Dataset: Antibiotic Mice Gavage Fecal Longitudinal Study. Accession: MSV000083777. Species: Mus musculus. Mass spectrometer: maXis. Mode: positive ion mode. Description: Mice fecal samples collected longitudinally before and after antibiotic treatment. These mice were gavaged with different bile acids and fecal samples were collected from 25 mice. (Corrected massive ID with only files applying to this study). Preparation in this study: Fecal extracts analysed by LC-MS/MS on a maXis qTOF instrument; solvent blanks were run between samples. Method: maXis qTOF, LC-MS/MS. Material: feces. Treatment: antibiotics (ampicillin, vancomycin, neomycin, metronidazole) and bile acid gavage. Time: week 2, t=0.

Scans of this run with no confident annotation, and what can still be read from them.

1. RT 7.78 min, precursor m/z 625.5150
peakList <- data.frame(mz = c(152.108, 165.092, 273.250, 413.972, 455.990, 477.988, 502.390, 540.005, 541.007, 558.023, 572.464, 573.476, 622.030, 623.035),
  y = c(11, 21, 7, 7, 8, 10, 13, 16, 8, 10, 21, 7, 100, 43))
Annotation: By mass alone: 152.108 C9H14NO+.

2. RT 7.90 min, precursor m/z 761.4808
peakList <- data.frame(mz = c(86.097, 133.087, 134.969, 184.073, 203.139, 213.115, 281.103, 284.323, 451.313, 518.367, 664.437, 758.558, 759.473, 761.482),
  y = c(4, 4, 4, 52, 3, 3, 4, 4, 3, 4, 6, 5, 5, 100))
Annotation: By mass alone: 133.087 C6H13O3+, 86.097 C5H12N+.

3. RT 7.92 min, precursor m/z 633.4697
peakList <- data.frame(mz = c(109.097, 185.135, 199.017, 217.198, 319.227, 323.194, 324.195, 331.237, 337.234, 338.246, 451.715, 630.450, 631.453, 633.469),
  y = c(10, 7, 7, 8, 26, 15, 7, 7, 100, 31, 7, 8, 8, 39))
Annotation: Tentative composition C36H66NaO7+. This scan alone may not settle the call.
Assigned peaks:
- 319.227 C20H31O3+
- 337.234 C18H34NaO4+
- 338.246 C20H34O4+•
- 633.469 C36H66NaO7+ (precursor)
